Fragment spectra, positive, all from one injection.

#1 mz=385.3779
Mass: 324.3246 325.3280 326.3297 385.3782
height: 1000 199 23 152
ion: [C21H42NO+ loss of C2H7NO] - - [precursor]
Identity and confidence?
Ion C23H49N2O2+, likely [M+H]+ of C23H48N2O2; structure open. (p = 0.72). tR 21.8 min.
Candidates for C23H48N2O2 [M+H]+, with the chance of each: N,N-dimethyl-3-(octadecanoylamino)propan-1-amine oxide, CCCCCCCCCCCCCCCCCC(=O)NCCC[N+](C)(C)[O-] 0.49 | not listed 0.51

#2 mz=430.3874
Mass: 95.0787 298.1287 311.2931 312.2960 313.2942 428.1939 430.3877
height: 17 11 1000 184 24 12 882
ion: - - [C20H39O2+ loss of C5H13NO2] - - - [precursor]
Annotation?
Tentatively bis(2-hydroxyethyl)-methyl-(2-octadecanoyloxyethyl)azanium, CCCCCCCCCCCCCCCCCC(=O)OCC[N+](C)(CCO)CCO or a related isomer (C25H52NO4, [M]+). (p = 0.62). tR 22.4 min.
Candidates, with the chance of each: bis(2-hydroxyethyl)-methyl-(2-octadecanoyloxyethyl)azanium, CCCCCCCCCCCCCCCCCC(=O)OCC[N+](C)(CCO)CCO as [M]+ 0.62 | 2-(2-prop-2-enoxyethoxy)ethyl octadecanoate, C=CCOCCOCCOC(=O)CCCCCCCCCCCCCCCCC as [M+NH4]+ 0.04 | 2-[2-[2-(methylamino)ethoxy]ethoxy]ethyl octadecanoate, CCCCCCCCCCCCCCCCCC(=O)OCCOCCOCCNC as [M+H]+ 0.03 | not listed 0.31

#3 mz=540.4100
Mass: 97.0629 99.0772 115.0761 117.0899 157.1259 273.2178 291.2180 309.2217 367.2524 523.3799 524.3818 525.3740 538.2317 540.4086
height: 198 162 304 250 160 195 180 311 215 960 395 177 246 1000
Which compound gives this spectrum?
Losses from the precursor: NH3 to 523.3799. Formula candidates: C34H54NO4+ (71% of fragment height). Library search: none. tR 22.4 min.

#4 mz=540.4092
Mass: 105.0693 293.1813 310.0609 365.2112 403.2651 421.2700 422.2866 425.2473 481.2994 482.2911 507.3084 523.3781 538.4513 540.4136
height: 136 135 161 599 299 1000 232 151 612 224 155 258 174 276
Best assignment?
Losses from the precursor: NH3 to 523.3781. Formula: undetermined. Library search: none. tR 22.3 min.

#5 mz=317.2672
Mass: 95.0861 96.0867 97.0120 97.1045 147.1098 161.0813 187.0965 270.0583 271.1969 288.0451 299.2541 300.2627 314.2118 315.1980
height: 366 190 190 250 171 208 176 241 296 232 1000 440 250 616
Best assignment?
Losses from the precursor: H2O to 299.2541. Low-mass fragments fit 95.0861 C7H11+. Formula: undetermined. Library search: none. tR 22.1 min.

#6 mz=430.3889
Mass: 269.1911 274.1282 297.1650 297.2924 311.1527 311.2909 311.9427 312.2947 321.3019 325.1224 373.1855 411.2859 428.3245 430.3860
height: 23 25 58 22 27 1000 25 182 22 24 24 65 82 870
ion: - - - - - [C20H39O2+ loss of C5H13NO2] - - - - - - - [precursor]
Identity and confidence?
Tentatively bis(2-hydroxyethyl)-methyl-(2-octadecanoyloxyethyl)azanium, CCCCCCCCCCCCCCCCCC(=O)OCC[N+](C)(CCO)CCO or a related isomer (C25H52NO4, [M]+). A better scan would help confirm this. (p = 0.56). tR 22.4 min.
Candidates, with the chance of each: bis(2-hydroxyethyl)-methyl-(2-octadecanoyloxyethyl)azanium, CCCCCCCCCCCCCCCCCC(=O)OCC[N+](C)(CCO)CCO as [M]+ 0.56 | 2-(2-prop-2-enoxyethoxy)ethyl octadecanoate, C=CCOCCOCCOC(=O)CCCCCCCCCCCCCCCCC as [M+NH4]+ 0.03 | 2-[2-[2-(methylamino)ethoxy]ethoxy]ethyl octadecanoate, CCCCCCCCCCCCCCCCCC(=O)OCCOCCOCCNC as [M+H]+ 0.03 | not listed 0.38

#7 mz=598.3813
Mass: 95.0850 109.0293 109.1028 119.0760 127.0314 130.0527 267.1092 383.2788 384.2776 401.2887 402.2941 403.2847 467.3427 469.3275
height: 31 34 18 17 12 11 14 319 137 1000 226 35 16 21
ion: - - - - - - - - - [C22H41O6+ loss of C6H15NO6] - - - -
Which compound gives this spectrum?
Tentatively alpha,alpha'-Trehalose 6-palmitate, CCCCCCCCCCCCCCCC(=O)OCC1OC(OC2OC(CO)C(O)C(O)C2O)C(O)C(O)C1O or a related isomer (C28H52O12, [M+NH4]+). (p = 0.50). tR 22.3 min.

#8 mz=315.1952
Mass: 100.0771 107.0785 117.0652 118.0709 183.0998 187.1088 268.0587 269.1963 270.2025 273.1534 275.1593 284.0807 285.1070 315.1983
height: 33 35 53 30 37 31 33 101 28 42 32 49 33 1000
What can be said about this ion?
Low-mass fragments fit 100.0771 C5H10NO+. Formula: undetermined. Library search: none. tR 21.9 min.

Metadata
Sample origin: Bacteria (unidentified marine isolate)
Acquired on: micrOTOF-Q II
Preparation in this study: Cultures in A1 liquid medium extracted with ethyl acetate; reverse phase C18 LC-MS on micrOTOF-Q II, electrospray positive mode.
Sample: method: C18 reverse phase, ESI positive, micrOTOF-Q II; material: bacterial culture extract; insecticidal activity class: C; extract: ethyl acetate; medium: A1 liquid medium
Study: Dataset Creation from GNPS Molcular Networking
Keywords: Marine, Bacteria
Repository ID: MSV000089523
